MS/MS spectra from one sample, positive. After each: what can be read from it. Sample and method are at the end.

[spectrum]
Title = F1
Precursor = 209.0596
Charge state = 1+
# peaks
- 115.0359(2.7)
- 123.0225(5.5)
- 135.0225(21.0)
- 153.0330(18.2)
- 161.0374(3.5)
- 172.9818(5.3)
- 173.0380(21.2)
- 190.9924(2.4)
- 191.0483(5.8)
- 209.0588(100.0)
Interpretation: Ranked ion formulas (unconfirmed): C14H9O2+ (60% of fragment height). Mass differences fit H2O to 191.0483, 2 H2O to 173.0380. Retention time: 0.7 min.

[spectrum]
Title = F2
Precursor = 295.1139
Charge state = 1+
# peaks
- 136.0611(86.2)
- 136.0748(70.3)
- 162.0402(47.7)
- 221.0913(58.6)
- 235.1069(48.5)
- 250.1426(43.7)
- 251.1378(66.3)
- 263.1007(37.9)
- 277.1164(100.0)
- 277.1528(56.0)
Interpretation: Small ions: 162.0402 C6H4N5O+, 136.0748 C8H10NO+, 136.0611 C5H6N5+. Possible markers: 136.0748 (tyrosine immonium), 136.0611 (protonated adenine). Retention time: 2.8 min.

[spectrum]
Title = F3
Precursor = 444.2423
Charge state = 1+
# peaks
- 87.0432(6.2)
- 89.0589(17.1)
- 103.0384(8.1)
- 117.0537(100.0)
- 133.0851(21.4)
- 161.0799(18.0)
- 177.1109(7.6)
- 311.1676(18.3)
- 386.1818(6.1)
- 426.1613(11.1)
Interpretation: Likely formula C18H34O11 ([M+NH4]+, ion C18H38NO11+). Retention time: 3.8 min.
Possible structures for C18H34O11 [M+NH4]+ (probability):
- COC(=O)COCCOCCOCCOCCOCCOCCOCC(=O)OC: 49%
- O=C(O)CCOCCOCCOCCOCCOCCOCCOCCC(=O)O: 15%
- COC(=O)CCOCCOCCOCCOCCOCCOCCOCC(=O)O: 4%
- not listed: 32%
Assigned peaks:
- 311.1676: C13H27O8+
- 177.1109: C8H17O4+
- 161.0799: C7H13O4+
- 133.0851: C6H13O3+
- 117.0537: C5H9O3+
- 103.0384: C4H7O3+
- 89.0589: C4H9O2+
- 87.0432: C4H7O2+

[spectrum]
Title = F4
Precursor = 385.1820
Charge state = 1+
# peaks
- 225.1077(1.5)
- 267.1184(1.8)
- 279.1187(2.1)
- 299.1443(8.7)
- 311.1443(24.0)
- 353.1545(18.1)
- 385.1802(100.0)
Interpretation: Ion formula probably C17H30NaO8+. Retention time: 4.2 min.
Assigned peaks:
- 385.1802: precursor
- 353.1545: C16H26NaO7+
- 311.1443: C14H24NaO6+
- 299.1443: C13H24NaO6+
- 279.1187: C13H20NaO5+
- 267.1184: C12H20NaO5+
- 225.1077: C10H18NaO4+

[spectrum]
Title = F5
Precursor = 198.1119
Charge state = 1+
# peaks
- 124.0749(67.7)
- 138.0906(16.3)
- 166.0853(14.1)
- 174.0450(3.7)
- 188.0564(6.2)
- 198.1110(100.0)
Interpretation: Likely formula C10H15NO3 ([M+H]+, ion C10H16NO3+). Retention time: 4.4 min.
Assigned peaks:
- 198.1110: precursor
- 166.0853: C9H12NO2+
- 138.0906: C8H12NO+
- 124.0749: C7H10NO+

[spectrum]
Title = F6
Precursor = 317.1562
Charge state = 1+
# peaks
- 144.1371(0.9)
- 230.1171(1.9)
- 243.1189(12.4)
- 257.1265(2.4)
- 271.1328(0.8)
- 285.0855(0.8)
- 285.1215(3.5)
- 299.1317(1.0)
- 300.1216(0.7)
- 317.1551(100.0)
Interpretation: Likely formula C13H26O7 ([M+Na]+, ion C13H26NaO7+). Retention time: 4.6 min.
Assigned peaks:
- 317.1551: precursor
- 243.1189: C10H20NaO5+

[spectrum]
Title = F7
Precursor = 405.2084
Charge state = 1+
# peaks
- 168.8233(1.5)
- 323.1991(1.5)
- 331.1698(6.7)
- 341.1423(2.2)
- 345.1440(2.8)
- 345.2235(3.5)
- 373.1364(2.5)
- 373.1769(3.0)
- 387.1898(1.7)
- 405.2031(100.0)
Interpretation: Ion formula probably C17H34NaO9+. This ion alone may not settle the call. Retention time: 5.2 min.

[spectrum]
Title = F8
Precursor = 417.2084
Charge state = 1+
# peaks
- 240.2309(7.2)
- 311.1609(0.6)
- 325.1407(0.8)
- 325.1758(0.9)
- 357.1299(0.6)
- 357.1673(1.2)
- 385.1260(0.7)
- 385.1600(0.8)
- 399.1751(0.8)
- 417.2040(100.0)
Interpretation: No annotation. Retention time: 7.1 min.

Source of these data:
Source given for the study: environmental samples
Mass spectrometer: LTQ Orbitrap Elite
Study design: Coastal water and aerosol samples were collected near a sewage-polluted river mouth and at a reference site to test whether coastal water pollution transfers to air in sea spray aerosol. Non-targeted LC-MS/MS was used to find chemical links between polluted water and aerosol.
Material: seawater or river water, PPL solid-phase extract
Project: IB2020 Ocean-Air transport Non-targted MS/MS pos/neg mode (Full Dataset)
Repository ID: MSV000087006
